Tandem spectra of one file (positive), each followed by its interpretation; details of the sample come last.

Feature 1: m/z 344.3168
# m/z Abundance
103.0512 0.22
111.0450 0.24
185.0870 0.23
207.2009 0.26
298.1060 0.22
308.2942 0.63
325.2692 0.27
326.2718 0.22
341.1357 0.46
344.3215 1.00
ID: Precursor loses 2 H2O to 308.2942. Low-mass fragments fit 111.0450 C6H7O2+. tR 325 s.

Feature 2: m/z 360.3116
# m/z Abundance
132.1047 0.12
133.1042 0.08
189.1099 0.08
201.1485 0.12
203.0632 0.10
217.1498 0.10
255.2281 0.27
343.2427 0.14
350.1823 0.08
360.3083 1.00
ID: Tentative composition C20H42NO4+. A better scan would help confirm this. tR 328 s.

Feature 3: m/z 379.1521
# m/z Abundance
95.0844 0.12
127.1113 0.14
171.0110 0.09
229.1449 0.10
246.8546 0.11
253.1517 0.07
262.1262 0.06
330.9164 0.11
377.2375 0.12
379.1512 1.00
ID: Tentative composition C21H24NaO5+. Another ion of the same compound would help confirm this. tR 329 s.

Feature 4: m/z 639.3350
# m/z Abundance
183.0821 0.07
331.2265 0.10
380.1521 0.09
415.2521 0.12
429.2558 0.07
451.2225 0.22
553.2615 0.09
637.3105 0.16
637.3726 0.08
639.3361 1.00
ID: Composition C31H52NaO12+; not identified further. Another ion of the same compound would help confirm this. tR 329 s.

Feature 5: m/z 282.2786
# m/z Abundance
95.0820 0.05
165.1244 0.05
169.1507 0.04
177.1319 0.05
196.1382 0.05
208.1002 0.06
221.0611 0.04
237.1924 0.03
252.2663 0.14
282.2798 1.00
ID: Composition C18H36NO+; not identified further. tR 330 s.

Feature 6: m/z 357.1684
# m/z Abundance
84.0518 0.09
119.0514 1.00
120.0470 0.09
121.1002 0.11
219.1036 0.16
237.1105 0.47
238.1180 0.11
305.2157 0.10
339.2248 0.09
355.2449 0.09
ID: Tentative composition C21H25O5+. A better scan would help confirm this. Some main peaks are unassigned, so the spectrum may be mixed. tR 331 s.

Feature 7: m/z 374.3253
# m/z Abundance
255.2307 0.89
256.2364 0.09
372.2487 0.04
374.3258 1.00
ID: Tentative composition C21H44NO4+. A better scan would help confirm this. tR 332 s.
Assigned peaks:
- 255.2307 = C16H31O2+
- 374.3258 = C21H44NO4+ precursor

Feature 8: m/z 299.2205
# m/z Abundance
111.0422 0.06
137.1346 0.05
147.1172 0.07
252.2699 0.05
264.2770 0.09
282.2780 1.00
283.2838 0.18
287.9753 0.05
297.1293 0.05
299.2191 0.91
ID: Tentative composition C17H31O4+. A better scan would help confirm this. Some main peaks are unassigned, so the spectrum may be mixed. tR 333 s.

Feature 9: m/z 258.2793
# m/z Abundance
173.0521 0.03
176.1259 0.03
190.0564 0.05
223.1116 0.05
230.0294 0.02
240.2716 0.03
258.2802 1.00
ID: Tentative composition C16H36NO+. tR 334 s.

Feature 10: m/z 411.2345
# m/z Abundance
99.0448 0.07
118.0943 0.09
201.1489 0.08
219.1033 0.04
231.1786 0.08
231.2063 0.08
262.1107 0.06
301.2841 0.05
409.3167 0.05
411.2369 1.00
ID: Tentative composition C20H36NaO7+. Another ion of the same compound would help confirm this. tR 334 s.

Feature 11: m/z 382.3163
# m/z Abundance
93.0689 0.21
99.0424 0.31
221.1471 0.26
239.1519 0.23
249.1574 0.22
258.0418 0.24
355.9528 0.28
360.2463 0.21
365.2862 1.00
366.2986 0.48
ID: Composition C19H44NO6+; not identified further. A better scan would help confirm this. Some main peaks are unassigned, so the spectrum may be mixed. tR 335 s.

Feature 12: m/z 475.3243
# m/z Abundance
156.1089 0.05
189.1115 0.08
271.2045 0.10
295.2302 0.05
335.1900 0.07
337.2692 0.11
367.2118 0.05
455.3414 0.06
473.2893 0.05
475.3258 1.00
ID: Composition C23H48NaO8+; not identified further. Another ion of the same compound would help confirm this. tR 336 s.

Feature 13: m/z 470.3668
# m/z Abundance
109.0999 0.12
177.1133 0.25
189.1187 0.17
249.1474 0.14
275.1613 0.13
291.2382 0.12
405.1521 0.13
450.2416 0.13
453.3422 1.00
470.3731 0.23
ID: Ion C23H52NO8+, likely [M+NH4]+ of C23H48O8; structure open. Likely class: Organooxygen compounds. A better scan would help confirm this. tR 337 s.
Assigned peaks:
- 109.0999 = C8H13+
- 177.1133 = C8H17O4+
- 249.1474 = C15H21O3+
- 453.3422 = C23H49O8+
- 470.3731 = C23H52NO8+ precursor
Candidates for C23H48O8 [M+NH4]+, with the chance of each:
- CCCCCCCCCOCCOCCOCCOCCOCCOCCOCCO, p=0.43
- not listed, p=0.57

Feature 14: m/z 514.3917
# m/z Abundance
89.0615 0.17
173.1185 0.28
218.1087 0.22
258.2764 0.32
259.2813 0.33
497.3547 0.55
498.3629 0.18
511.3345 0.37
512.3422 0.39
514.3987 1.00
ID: Tentative composition C25H56NO9+. A better scan would help confirm this. tR 337 s.

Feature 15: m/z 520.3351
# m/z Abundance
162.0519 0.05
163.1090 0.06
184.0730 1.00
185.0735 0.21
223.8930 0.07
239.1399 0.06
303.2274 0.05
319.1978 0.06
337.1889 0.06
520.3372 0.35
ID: Tentatively the lipid LPC 18:2 (C26H50NO7P, [M+H]+). A better scan would help confirm this. tR 339 s.
Assigned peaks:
- 184.0730 = C5H15NO4P+
- 239.1399 = C10H24O4P+
- 520.3372 = C26H51NO7P+ precursor

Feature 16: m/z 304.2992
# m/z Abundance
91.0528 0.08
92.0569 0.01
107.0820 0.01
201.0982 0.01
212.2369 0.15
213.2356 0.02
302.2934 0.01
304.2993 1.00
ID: Composition C21H38N+; not identified further. Likely class: Benzene and substituted derivatives. A better scan would help confirm this. tR 340 s.
Assigned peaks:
- 212.2369 = C14H30N+

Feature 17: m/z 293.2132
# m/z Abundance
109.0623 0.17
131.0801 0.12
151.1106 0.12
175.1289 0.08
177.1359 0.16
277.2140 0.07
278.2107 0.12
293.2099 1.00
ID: Tentative composition C18H29O3+. A better scan would help confirm this. tR 340 s.

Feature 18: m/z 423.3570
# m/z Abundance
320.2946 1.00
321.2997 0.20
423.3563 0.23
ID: Tentatively CCCCCC=CCC=CCCCCCCCC(=O)NCCC[N+](C)(C)CC(=O)[O-] or a related isomer (C25H46N2O3, [M+H]+). tR 341 s.
Assigned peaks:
- 320.2946 = C21H38NO+
- 423.3563 = C25H47N2O3+ precursor
Candidates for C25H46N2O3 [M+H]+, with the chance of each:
- CCCCCC=CCC=CCCCCCCCC(=O)NCCC[N+](C)(C)CC(=O)[O-], p=0.55
- not listed, p=0.45

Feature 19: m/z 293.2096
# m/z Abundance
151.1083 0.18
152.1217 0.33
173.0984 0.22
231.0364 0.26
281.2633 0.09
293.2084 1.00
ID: Tentative composition C18H29O3+. A better scan would help confirm this. tR 341 s.

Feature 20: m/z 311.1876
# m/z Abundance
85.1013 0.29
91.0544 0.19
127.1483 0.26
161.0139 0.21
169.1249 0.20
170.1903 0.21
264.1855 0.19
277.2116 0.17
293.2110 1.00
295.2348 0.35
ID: Tentative composition C14H31O5S+. Another ion of the same compound would help confirm this. Some main peaks are unassigned, so the spectrum may be mixed. tR 343 s.

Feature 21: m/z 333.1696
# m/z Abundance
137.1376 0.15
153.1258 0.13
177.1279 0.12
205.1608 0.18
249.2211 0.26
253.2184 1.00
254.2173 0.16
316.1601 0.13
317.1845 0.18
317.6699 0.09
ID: Tentative composition C14H30NaO5S+. A better scan would help confirm this. Some main peaks are unassigned, so the spectrum may be mixed. tR 344 s.

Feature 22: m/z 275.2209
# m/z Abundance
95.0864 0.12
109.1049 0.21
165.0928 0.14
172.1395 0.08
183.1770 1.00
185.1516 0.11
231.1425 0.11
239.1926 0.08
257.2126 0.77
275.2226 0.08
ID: Composition C15H31O4+; not identified further. A better scan would help confirm this. Some main peaks are unassigned, so the spectrum may be mixed. tR 349 s.

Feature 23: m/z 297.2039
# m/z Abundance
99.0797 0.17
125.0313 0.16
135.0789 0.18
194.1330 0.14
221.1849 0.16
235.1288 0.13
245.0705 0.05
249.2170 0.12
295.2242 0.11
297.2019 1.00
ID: Composition C15H30NaO4+; not identified further. Another ion of the same compound would help confirm this. tR 349 s.

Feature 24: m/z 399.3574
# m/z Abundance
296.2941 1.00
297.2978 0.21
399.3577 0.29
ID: Likely pendecamaine, CCCCCCCCCCCCCCCC(=O)NCCC[N+](C)(C)CC(=O)[O-] or a close isomer (C23H46N2O3, [M+H]+). tR 351 s.
Assigned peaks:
- 296.2941 = C19H38NO+
- 399.3577 = C23H47N2O3+ precursor
Candidates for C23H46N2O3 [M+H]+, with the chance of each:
- pendecamaine, CCCCCCCCCCCCCCCC(=O)NCCC[N+](C)(C)CC(=O)[O-], p=0.80
- not listed, p=0.20

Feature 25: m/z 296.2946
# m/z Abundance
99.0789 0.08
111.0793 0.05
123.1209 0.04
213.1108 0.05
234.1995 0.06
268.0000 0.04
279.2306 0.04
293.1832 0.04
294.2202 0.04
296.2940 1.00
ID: Tentative composition C19H38NO+. tR 351 s.

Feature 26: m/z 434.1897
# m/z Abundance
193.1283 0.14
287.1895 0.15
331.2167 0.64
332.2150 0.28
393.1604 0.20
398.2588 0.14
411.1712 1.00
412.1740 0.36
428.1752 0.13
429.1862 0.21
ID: Tentative composition C25H28N3O2S+. Some main peaks are unassigned, so the spectrum may be mixed. tR 353 s.

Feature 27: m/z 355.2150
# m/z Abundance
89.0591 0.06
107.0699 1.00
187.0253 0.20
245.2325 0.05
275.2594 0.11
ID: Ion C16H35O6S+, likely [M+H]+ of C16H34O6S; structure open. Another ion of the same compound would help confirm this. tR 353 s.
Assigned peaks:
- 89.0591 = C4H9O2+
- 107.0699 = C4H11O3+
- 275.2594 = C16H35O3+

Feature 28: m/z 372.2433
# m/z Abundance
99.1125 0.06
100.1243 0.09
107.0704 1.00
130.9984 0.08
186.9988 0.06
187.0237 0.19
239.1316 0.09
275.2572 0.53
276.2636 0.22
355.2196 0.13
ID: Tentatively 2-(2-dodecoxyethoxy)ethyl hydrogen sulfate, CCCCCCCCCCCCOCCOCCOS(=O)(=O)O or a related isomer (C16H34O6S, [M+NH4]+). tR 354 s.
Assigned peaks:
- 107.0704 = C4H11O3+
- 239.1316 = C10H23O4S+
- 275.2572 = C16H35O3+
Candidates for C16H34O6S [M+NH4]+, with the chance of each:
- 2-(2-dodecoxyethoxy)ethyl hydrogen sulfate, CCCCCCCCCCCCOCCOCCOS(=O)(=O)O, p=0.59
- not listed, p=0.41

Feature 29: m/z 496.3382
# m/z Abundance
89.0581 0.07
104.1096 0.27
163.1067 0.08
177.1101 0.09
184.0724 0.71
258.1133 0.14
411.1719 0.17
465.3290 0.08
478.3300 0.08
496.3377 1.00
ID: Composition C24H51NO7P+; not identified further. tR 355 s.

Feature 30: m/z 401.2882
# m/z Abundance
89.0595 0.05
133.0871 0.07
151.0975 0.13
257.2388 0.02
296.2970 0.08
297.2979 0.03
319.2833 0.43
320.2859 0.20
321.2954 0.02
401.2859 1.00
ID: Tentative composition C20H42NaO6+. Another ion of the same compound would help confirm this. tR 356 s.
Assigned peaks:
- 89.0595 = C4H9O2+
- 151.0975 = C6H15O4+
- 319.2833 = C18H39O4+
- 401.2859 = C20H42NaO6+ precursor

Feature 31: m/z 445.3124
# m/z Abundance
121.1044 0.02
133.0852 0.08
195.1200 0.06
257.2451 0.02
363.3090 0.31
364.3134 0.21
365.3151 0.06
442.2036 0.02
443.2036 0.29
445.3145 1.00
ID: Composition C22H46NaO7+; not identified further. Another ion of the same compound would help confirm this. tR 357 s.

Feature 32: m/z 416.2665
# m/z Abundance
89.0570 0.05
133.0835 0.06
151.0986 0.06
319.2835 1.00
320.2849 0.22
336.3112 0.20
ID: Likely 2-[2-(2-dodecoxyethoxy)ethoxy]ethyl hydrogen sulfate, CCCCCCCCCCCCOCCOCCOCCOS(=O)(=O)O or a close isomer (C18H38O7S, [M+NH4]+). A better scan would help confirm this. tR 357 s.
Assigned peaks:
- 319.2835 = C18H39O4+
Candidates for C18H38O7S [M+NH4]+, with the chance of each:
- 2-[2-(2-dodecoxyethoxy)ethoxy]ethyl hydrogen sulfate, CCCCCCCCCCCCOCCOCCOCCOS(=O)(=O)O, p=0.71
- not listed, p=0.29

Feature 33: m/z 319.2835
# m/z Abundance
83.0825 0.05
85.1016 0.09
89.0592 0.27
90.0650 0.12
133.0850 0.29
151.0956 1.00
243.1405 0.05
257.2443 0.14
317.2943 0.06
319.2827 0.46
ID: Ion C18H39O4+, likely [M+H]+ of C18H38O4; structure open. A better scan would help confirm this. tR 357 s.
Assigned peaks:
- 85.1016 = C6H13+
- 151.0956 = C6H15O4+
- 319.2827 = C18H39O4+ precursor
Candidates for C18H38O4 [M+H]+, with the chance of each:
- Triethylene Glycol Monododecyl Ether, CCCCCCCCCCCCOCCOCCOCCO, p=0.29
- 2-[2-(2-dodecan-2-yloxyethoxy)ethoxy]ethanol, CCCCCCCCCCC(C)OCCOCCOCCO, p=0.03
- not listed, p=0.68

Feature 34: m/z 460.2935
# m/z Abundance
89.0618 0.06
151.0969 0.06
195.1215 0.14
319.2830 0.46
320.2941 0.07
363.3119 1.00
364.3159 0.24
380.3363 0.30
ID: Tentatively CCCCCCCCCCCCOCCOCCOCCOCCOS(=O)(=O)O or a related isomer (C20H42O8S, [M+NH4]+). tR 358 s.
Assigned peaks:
- 151.0969 = C6H15O4+
- 319.2830 = C18H39O4+
- 363.3119 = C20H43O5+
Candidates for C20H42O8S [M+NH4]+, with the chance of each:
- CCCCCCCCCCCCOCCOCCOCCOCCOS(=O)(=O)O, p=0.61
- not listed, p=0.39

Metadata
Sample origin: Homo sapiens
Acquired on: maXis
Preparation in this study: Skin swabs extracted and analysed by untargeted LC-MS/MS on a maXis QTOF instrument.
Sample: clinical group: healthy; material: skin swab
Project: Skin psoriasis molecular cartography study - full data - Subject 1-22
Keywords: Skin, Psoriasis
